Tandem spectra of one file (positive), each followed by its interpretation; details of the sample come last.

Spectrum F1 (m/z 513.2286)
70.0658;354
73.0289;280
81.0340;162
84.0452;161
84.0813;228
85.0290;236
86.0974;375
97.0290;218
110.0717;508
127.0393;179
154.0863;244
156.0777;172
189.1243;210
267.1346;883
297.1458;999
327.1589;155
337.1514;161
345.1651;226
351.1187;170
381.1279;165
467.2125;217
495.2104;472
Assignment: Mass differences fit C12H20O10 to 189.1243. By mass alone: 156.0777 C6H10N3O2+, 127.0393 C6H7O3+, 110.0717 C5H8N3+, 97.0290 C5H5O2+, 86.0974 C5H12N+, 85.0290 C4H5O2+, 84.0813 C5H10N+, 84.0452 C4H6NO+, 81.0340 C5H5O+, 73.0289 C3H5O2+, 70.0658 C4H8N+. Possible markers: 110.0717 (histidine immonium), 86.0974 (leucine or isoleucine immonium), 84.0813 (lysine or pipecolate immonium). RT 305 s.

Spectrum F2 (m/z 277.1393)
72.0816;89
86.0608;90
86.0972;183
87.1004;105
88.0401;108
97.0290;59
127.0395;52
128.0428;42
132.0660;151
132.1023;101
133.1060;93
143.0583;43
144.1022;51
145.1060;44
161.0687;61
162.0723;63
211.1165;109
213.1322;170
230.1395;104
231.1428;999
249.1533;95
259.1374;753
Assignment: By mass alone: 144.1022 C7H14NO2+, 132.1023 C6H14NO2+, 132.0660 C5H10NO3+, 127.0395 C6H7O3+, 97.0290 C5H5O2+, 88.0401 C3H6NO2+, 86.0972 C5H12N+, 86.0608 C4H8NO+, 72.0816 C4H10N+. Possible markers: 86.0972 (leucine or isoleucine immonium). RT 305 s.

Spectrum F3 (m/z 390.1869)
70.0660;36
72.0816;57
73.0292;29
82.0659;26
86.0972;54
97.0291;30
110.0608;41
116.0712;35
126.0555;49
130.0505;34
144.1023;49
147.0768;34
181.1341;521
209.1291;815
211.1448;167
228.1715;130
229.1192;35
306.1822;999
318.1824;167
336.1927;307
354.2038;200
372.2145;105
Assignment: By mass alone: 86.0972 C5H12N+, 72.0816 C4H10N+. Formula candidates: C16H28N3O8+ (score 0.31, explains 76%). RT 305 s.

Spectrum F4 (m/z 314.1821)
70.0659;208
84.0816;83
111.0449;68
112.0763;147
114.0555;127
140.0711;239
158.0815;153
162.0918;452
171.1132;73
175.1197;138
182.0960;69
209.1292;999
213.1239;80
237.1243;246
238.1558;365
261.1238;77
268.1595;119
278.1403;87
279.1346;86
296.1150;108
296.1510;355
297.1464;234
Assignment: By mass alone: 171.1132 C8H15N2O2+, 114.0555 C5H8NO2+, 112.0763 C6H10NO+, 111.0449 C6H7O2+, 84.0816 C5H10N+, 70.0659 C4H8N+. Possible markers: 70.0659 (proline immonium). Formula candidates: C13H24N5O4+ (score 0.23, explains 76%). RT 305 s.

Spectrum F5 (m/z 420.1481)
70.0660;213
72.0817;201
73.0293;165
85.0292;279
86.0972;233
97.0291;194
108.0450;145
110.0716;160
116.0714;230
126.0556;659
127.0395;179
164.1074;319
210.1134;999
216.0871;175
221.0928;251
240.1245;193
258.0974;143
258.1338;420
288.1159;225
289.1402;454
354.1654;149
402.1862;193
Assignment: Mass differences fit C6H10O5 to 258.0974. By mass alone: 164.1074 C10H14NO+, 127.0395 C6H7O3+, 126.0556 C6H8NO2+, 116.0714 C5H10NO2+, 110.0716 C5H8N3+, 108.0450 C6H6NO+, 97.0291 C5H5O2+, 86.0972 C5H12N+, 85.0292 C4H5O2+, 73.0293 C3H5O2+, 72.0817 C4H10N+, 70.0660 C4H8N+. Possible markers: 110.0716 (histidine immonium), 86.0972 (leucine or isoleucine immonium), 70.0660 (proline immonium). RT 305 s.

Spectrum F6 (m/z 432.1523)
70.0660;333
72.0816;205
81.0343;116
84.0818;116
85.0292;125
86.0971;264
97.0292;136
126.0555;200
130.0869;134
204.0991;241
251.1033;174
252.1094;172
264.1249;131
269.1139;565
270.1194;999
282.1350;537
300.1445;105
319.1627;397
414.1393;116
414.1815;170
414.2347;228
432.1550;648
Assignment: By mass alone: 130.0869 C6H12NO2+, 126.0555 C6H8NO2+, 97.0292 C5H5O2+, 86.0971 C5H12N+, 85.0292 C4H5O2+, 81.0343 C5H5O+, 72.0816 C4H10N+, 70.0660 C4H8N+. Possible markers: 86.0971 (leucine or isoleucine immonium), 70.0660 (proline immonium). RT 305 s.

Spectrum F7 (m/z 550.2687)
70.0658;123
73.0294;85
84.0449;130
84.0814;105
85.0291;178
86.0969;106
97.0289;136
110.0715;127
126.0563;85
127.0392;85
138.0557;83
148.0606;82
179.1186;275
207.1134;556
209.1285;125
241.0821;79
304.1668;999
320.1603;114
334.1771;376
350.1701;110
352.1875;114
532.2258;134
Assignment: By mass alone: 138.0557 C7H8NO2+, 127.0392 C6H7O3+, 110.0715 C5H8N3+, 97.0289 C5H5O2+, 86.0969 C5H12N+, 85.0291 C4H5O2+, 84.0814 C5H10N+, 84.0449 C4H6NO+, 70.0658 C4H8N+. Formula candidates: C26H40N5O6S+ (score 0.09, explains 85%). RT 306 s.

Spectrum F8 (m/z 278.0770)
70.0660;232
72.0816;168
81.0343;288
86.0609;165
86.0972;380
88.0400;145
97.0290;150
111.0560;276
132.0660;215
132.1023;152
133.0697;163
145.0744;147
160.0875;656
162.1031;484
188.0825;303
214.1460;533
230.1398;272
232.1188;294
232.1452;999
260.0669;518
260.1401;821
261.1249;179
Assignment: Mass differences fit H2O to 260.0669. By mass alone: 160.0875 C9H10N3+, 132.0660 C5H10NO3+, 111.0560 C5H7N2O+, 97.0290 C5H5O2+, 88.0400 C3H6NO2+, 86.0609 C4H8NO+, 81.0343 C5H5O+, 72.0816 C4H10N+, 70.0660 C4H8N+. Possible markers: 70.0660 (proline immonium). RT 306 s.

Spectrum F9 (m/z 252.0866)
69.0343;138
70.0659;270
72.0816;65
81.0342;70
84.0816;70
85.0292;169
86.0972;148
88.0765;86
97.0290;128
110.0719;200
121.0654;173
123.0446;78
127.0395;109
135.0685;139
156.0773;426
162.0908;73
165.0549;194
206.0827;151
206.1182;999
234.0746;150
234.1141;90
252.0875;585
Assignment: The ion is C12H14NO5+. This ion alone may not settle the call. RT 306 s.

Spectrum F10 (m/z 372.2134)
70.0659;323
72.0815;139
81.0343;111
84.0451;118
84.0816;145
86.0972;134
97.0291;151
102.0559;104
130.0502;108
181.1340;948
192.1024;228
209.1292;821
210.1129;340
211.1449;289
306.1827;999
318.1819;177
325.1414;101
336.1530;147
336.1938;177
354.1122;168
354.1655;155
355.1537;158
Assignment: Best ion formula, uncertain: C17H30N3O6+. This ion alone may not settle the call. RT 306 s.
Peak formulas, by exact mass: 70.0659 C4H8N+; 72.0815 C4H10N+; 81.0343 C5H5O+; 84.0451 C4H6NO+; 84.0816 C5H10N+; 86.0972 C5H12N+; 97.0291 C5H5O2+; 102.0559 C4H8NO2+; 130.0502 C5H8NO3+; 181.1340 C10H17N2O+; 192.1024 C11H14NO2+; 209.1292 C11H17N2O2+; 210.1129 C11H16NO3+; 211.1449 C11H19N2O2+; 306.1827 C16H24N3O3+ (CH6O3 lost); 318.1819 C17H24N3O3+ (3 H2O lost); 336.1938 C17H26N3O4+ (2 H2O lost)

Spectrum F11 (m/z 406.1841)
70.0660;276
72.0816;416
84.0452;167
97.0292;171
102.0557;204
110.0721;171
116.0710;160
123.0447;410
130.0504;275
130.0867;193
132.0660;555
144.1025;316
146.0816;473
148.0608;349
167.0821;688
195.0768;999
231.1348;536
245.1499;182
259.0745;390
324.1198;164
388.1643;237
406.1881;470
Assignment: By mass alone: 167.0821 C8H11N2O2+, 146.0816 C6H12NO3+, 144.1025 C7H14NO2+, 132.0660 C5H10NO3+, 130.0867 C6H12NO2+, 130.0504 C5H8NO3+, 123.0447 C7H7O2+, 116.0710 C5H10NO2+, 110.0721 C5H8N3+, 102.0557 C4H8NO2+, 97.0292 C5H5O2+, 84.0452 C4H6NO+, 72.0816 C4H10N+, 70.0660 C4H8N+. Possible markers: 110.0721 (histidine immonium), 84.0452 (glutamate or glutamine fragment), 70.0660 (proline immonium). RT 306 s.

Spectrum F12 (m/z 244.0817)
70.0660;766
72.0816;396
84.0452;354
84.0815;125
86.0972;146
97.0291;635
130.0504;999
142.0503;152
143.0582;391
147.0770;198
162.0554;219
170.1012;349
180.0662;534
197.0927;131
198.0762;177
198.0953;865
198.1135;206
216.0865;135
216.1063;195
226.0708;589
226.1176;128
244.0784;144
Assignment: Likely formula C10H13NO6 ([M+H]+, ion C10H14NO6+). Class: Carboxylic acids and derivatives. RT 306 s.
Peak formulas, by exact mass: 70.0660 C4H8N+; 72.0816 C4H10N+; 84.0452 C4H6NO+; 84.0815 C5H10N+; 97.0291 C5H5O2+; 130.0504 C5H8NO3+; 142.0503 C6H8NO3+; 162.0554 C9H8NO2+ (CH6O4 lost); 180.0662 C9H10NO3+ (CH2O2 + H2O lost); 198.0762 C9H12NO4+ (CH2O2 lost)

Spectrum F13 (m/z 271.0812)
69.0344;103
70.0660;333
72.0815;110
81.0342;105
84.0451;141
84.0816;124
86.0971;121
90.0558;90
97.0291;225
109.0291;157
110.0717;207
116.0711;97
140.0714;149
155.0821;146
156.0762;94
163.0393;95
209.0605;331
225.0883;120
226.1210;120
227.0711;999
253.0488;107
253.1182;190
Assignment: Mass differences fit C6H10O5 to 109.0291. By mass alone: 155.0821 C7H11N2O2+, 140.0714 C7H10NO2+, 116.0711 C5H10NO2+, 110.0717 C5H8N3+, 109.0291 C6H5O2+, 97.0291 C5H5O2+, 90.0558 C3H8NO2+, 84.0816 C5H10N+, 84.0451 C4H6NO+, 81.0342 C5H5O+, 70.0660 C4H8N+. Possible markers: 110.0717 (histidine immonium), 70.0660 (proline immonium). RT 306 s.

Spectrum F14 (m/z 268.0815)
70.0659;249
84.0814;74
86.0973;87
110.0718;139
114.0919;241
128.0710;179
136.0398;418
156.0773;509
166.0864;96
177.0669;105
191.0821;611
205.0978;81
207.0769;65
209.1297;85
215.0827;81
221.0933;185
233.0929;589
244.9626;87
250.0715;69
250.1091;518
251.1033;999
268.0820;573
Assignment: Mass differences fit C5H8O4 to 136.0398. By mass alone: 156.0773 C6H10N3O2+, 128.0710 C6H10NO2+, 114.0919 C6H12NO+, 110.0718 C5H8N3+, 86.0973 C5H12N+, 84.0814 C5H10N+, 70.0659 C4H8N+. Possible markers: 70.0659 (proline immonium). RT 306 s.

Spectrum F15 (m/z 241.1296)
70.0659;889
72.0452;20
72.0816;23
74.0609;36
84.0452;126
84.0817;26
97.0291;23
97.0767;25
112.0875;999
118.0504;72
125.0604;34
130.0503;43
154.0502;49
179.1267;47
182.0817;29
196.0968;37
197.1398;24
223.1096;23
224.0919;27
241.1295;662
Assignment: Best ion formula, uncertain: C10H17N4O3+. The call may need more than this one scan. RT 306 s.
Possible structures for C10H16N4O3 [M+H]+ (probability): Anserine, Cn1cncc1CC(NC(=O)CCN)C(=O)O, p=25%; CC(NC(=O)C(N)Cc1cncn1C)C(=O)O, p=4%; none of these, p=71%
Peak formulas, by exact mass: 70.0659 C4H8N+; 84.0452 C4H6NO+; 112.0875 C5H10N3+; 118.0504 C4H8NO3+; 130.0503 C5H8NO3+; 154.0502 C7H8NO3+ (C3H9N3 lost); 241.1295 C10H17N4O3+ precursor

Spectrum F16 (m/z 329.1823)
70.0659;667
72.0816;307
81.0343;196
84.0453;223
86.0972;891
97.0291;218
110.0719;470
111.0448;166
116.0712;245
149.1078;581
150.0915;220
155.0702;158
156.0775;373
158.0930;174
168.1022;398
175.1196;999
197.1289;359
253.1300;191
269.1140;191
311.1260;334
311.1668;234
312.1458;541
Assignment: By mass alone: 158.0930 C6H12N3O2+, 156.0775 C6H10N3O2+, 149.1078 C9H13N2+, 116.0712 C5H10NO2+, 111.0448 C6H7O2+, 110.0719 C5H8N3+, 97.0291 C5H5O2+, 86.0972 C5H12N+, 84.0453 C4H6NO+, 81.0343 C5H5O+, 72.0816 C4H10N+, 70.0659 C4H8N+. Possible markers: 110.0719 (histidine immonium), 86.0972 (leucine or isoleucine immonium), 84.0453 (glutamate or glutamine fragment). RT 306 s.

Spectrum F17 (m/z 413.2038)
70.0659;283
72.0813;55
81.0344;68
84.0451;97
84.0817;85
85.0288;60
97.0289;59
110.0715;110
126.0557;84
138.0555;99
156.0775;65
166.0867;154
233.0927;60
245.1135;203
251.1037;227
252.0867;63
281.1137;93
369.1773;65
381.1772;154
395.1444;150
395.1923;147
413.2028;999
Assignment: By mass alone: 156.0775 C6H10N3O2+, 138.0555 C7H8NO2+, 126.0557 C6H8NO2+, 110.0715 C5H8N3+, 97.0289 C5H5O2+, 85.0288 C4H5O2+, 84.0817 C5H10N+, 84.0451 C4H6NO+, 81.0344 C5H5O+, 72.0813 C4H10N+, 70.0659 C4H8N+. Possible markers: 110.0715 (histidine immonium), 84.0817 (lysine or pipecolate immonium), 84.0451 (glutamate or glutamine fragment). Formula candidates: C18H29N4O7+ (score 0.12, explains 88%). RT 306 s.

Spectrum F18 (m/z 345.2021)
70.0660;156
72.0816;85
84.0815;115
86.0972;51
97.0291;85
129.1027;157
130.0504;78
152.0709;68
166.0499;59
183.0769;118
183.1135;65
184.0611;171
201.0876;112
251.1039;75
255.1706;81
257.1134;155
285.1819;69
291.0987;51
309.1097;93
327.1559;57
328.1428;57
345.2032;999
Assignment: Mass differences fit C2H4O2 to 285.1819. By mass alone: 152.0709 C8H10NO2+, 130.0504 C5H8NO3+, 129.1027 C6H13N2O+, 97.0291 C5H5O2+, 86.0972 C5H12N+, 84.0815 C5H10N+, 72.0816 C4H10N+, 70.0660 C4H8N+. Possible markers: 86.0972 (leucine or isoleucine immonium), 84.0815 (lysine or pipecolate immonium), 70.0660 (proline immonium). RT 307 s.

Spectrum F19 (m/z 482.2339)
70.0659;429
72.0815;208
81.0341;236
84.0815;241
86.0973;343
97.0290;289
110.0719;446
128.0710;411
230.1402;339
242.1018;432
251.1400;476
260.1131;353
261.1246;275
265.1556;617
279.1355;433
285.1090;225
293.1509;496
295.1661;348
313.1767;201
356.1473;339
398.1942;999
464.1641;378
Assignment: By mass alone: 128.0710 C6H10NO2+, 110.0719 C5H8N3+, 97.0290 C5H5O2+, 86.0973 C5H12N+, 84.0815 C5H10N+, 81.0341 C5H5O+, 72.0815 C4H10N+, 70.0659 C4H8N+. Possible markers: 110.0719 (histidine immonium), 86.0973 (leucine or isoleucine immonium), 84.0815 (lysine or pipecolate immonium). RT 307 s.

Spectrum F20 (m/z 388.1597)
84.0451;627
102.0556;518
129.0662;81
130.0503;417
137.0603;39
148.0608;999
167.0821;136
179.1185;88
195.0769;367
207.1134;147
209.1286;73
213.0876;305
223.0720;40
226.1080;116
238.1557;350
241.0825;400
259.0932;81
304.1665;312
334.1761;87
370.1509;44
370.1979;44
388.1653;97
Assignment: Mass differences fit C6H10O5 to 226.1080. By mass alone: 167.0821 C8H11N2O2+, 130.0503 C5H8NO3+, 129.0662 C5H9N2O2+, 102.0556 C4H8NO2+, 84.0451 C4H6NO+. Possible markers: 84.0451 (glutamate or glutamine fragment). RT 307 s.

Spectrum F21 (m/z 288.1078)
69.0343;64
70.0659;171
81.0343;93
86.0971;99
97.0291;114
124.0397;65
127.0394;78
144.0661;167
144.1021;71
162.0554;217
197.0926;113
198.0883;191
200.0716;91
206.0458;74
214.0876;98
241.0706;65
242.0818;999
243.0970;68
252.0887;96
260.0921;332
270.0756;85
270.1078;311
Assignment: Best ion formula, uncertain: C12H18NO7+. A better scan would help confirm this. RT 307 s.

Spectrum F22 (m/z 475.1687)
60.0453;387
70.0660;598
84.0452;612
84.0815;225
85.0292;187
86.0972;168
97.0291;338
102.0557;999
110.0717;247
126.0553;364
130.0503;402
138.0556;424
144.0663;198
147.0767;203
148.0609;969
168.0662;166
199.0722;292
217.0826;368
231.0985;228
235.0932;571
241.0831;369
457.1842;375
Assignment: Best ion formula, uncertain: C18H27N4O11+. RT 307 s.
Peak formulas, by exact mass: 60.0453 C2H6NO+; 70.0660 C4H8N+; 84.0452 C4H6NO+; 84.0815 C5H10N+; 85.0292 C4H5O2+; 86.0972 C5H12N+; 97.0291 C5H5O2+; 102.0557 C4H8NO2+; 110.0717 C5H8N3+; 126.0553 C6H8NO2+; 130.0503 C5H8NO3+; 138.0556 C7H8NO2+; 144.0663 C6H10NO3+; 147.0767 C5H11N2O3+; 148.0609 C5H10NO4+; 168.0662 C8H10NO3+; 199.0722 C8H11N2O4+; 217.0826 C8H13N2O5+; 231.0985 C9H15N2O5+; 235.0932 C8H15N2O6+; 241.0831 C10H13N2O5+

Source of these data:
Source given for the study: cereal vinegar sediment (food)
Acquired on: Q Exactive HF-X
Sample: method: positive mode, HSS T3, Q Exactive HF-X; material: cereal vinegar sediment; extract: 80% methanol
Title: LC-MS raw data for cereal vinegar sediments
